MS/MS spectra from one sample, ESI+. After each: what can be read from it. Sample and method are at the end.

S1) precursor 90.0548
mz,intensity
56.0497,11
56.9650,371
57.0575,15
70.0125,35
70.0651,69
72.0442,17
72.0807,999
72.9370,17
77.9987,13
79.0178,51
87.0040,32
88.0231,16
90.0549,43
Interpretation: The ion is C3H8NO2+. Some main peaks are unassigned, so the spectrum may be mixed. Eluted at 450 s.

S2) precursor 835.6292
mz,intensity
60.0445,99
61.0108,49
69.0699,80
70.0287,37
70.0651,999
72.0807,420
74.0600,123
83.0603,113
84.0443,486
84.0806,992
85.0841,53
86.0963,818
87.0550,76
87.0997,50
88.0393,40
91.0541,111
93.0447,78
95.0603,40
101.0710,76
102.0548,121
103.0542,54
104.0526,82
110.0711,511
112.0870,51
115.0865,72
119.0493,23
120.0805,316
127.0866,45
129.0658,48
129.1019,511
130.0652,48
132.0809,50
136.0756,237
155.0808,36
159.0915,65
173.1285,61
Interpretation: By mass alone: 173.1285 C8H17N2O2+, 159.0915 C10H11N2+, 136.0756 C8H10NO+, 132.0809 C9H10N+, 129.1019 C6H13N2O+, 120.0805 C8H10N+, 115.0865 C5H11N2O+, 112.0870 C5H10N3+, 110.0711 C5H8N3+, 103.0542 C8H7+, 102.0548 C4H8NO2+, 101.0710 C4H9N2O+, 93.0447 C5H5N2+, 91.0541 C7H7+, 87.0550 C3H7N2O+, 86.0963 C5H12N+, 84.0806 C5H10N+, 84.0443 C4H6NO+, 83.0603 C4H7N2+, 74.0600 C3H8NO+, 72.0807 C4H10N+, 70.0651 C4H8N+, 69.0699 C5H9+, 60.0445 C2H6NO+. Formula: undetermined. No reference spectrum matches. Eluted at 362 s.

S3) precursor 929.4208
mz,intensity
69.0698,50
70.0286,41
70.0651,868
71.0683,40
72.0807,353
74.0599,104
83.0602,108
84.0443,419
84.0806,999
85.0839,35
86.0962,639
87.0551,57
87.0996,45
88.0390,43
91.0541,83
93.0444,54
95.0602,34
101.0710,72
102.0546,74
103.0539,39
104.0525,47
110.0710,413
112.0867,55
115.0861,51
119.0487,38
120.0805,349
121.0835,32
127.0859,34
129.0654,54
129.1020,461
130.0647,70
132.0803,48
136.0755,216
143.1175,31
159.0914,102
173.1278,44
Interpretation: By mass alone: 159.0914 C10H11N2+, 136.0755 C8H10NO+, 130.0647 C9H8N+, 129.1020 C6H13N2O+, 129.0654 C5H9N2O2+, 120.0805 C8H10N+, 115.0861 C5H11N2O+, 112.0867 C5H10N3+, 110.0710 C5H8N3+, 102.0546 C4H8NO2+, 101.0710 C4H9N2O+, 93.0444 C5H5N2+, 91.0541 C7H7+, 87.0551 C3H7N2O+, 86.0962 C5H12N+, 84.0806 C5H10N+, 84.0443 C4H6NO+, 83.0602 C4H7N2+, 74.0599 C3H8NO+, 72.0807 C4H10N+, 70.0651 C4H8N+, 69.0698 C5H9+. Formula: undetermined. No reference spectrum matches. Eluted at 362 s.

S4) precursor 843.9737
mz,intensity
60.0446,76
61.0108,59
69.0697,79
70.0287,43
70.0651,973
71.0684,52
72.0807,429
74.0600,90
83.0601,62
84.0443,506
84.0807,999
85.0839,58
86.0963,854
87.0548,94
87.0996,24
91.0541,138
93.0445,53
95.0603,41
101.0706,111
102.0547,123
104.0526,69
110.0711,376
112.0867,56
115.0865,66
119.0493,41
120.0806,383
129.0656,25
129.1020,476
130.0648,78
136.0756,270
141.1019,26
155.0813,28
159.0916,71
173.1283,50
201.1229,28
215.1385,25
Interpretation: By mass alone: 173.1283 C8H17N2O2+, 159.0916 C10H11N2+, 136.0756 C8H10NO+, 130.0648 C9H8N+, 129.1020 C6H13N2O+, 120.0806 C8H10N+, 115.0865 C5H11N2O+, 112.0867 C5H10N3+, 110.0711 C5H8N3+, 102.0547 C4H8NO2+, 101.0706 C4H9N2O+, 93.0445 C5H5N2+, 91.0541 C7H7+, 87.0548 C3H7N2O+, 86.0963 C5H12N+, 84.0807 C5H10N+, 84.0443 C4H6NO+, 83.0601 C4H7N2+, 74.0600 C3H8NO+, 72.0807 C4H10N+, 70.0651 C4H8N+, 69.0697 C5H9+, 60.0446 C2H6NO+. Formula: undetermined. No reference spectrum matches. Eluted at 360 s.

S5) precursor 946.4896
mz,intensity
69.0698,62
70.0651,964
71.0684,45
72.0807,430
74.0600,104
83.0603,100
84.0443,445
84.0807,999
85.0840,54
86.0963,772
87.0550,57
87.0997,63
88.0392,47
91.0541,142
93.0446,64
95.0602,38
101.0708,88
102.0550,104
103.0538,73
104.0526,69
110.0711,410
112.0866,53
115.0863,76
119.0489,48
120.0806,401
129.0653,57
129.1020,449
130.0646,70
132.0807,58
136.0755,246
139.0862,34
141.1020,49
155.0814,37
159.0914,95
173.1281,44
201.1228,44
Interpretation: By mass alone: 159.0914 C10H11N2+, 136.0755 C8H10NO+, 132.0807 C9H10N+, 130.0646 C9H8N+, 129.1020 C6H13N2O+, 129.0653 C5H9N2O2+, 120.0806 C8H10N+, 115.0863 C5H11N2O+, 112.0866 C5H10N3+, 110.0711 C5H8N3+, 103.0538 C8H7+, 102.0550 C4H8NO2+, 101.0708 C4H9N2O+, 93.0446 C5H5N2+, 91.0541 C7H7+, 87.0550 C3H7N2O+, 86.0963 C5H12N+, 84.0807 C5H10N+, 84.0443 C4H6NO+, 83.0603 C4H7N2+, 74.0600 C3H8NO+, 72.0807 C4H10N+, 70.0651 C4H8N+, 69.0698 C5H9+. Formula: undetermined. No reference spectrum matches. Eluted at 359 s.

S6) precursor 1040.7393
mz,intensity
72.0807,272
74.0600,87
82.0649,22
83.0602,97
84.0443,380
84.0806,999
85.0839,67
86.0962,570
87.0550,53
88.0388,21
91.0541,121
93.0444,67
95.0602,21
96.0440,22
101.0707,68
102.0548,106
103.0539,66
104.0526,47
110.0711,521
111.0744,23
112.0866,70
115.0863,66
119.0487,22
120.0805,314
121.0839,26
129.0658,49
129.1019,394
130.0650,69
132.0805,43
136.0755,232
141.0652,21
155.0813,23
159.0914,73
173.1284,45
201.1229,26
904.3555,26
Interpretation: By mass alone: 159.0914 C10H11N2+, 136.0755 C8H10NO+, 130.0650 C9H8N+, 129.1019 C6H13N2O+, 120.0805 C8H10N+, 115.0863 C5H11N2O+, 112.0866 C5H10N3+, 110.0711 C5H8N3+, 103.0539 C8H7+, 102.0548 C4H8NO2+, 101.0707 C4H9N2O+, 93.0444 C5H5N2+, 91.0541 C7H7+, 87.0550 C3H7N2O+, 86.0962 C5H12N+, 84.0806 C5H10N+, 84.0443 C4H6NO+, 83.0602 C4H7N2+, 74.0600 C3H8NO+, 72.0807 C4H10N+. Formula: undetermined. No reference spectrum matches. Eluted at 366 s.

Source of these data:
Sample origin: Mus musculus
Acquired on: Q Exactive
Study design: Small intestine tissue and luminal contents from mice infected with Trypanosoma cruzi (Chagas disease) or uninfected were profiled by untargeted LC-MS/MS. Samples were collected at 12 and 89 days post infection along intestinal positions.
Treatment: uninfected control
Distance from anus: 35 cm
Time: 89 days post infection
Setting: jejunum
Health: healthy
Material: small intestine tissue
Method: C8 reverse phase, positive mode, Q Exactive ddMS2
Project: Mice GIMap Small-Intestine Positive
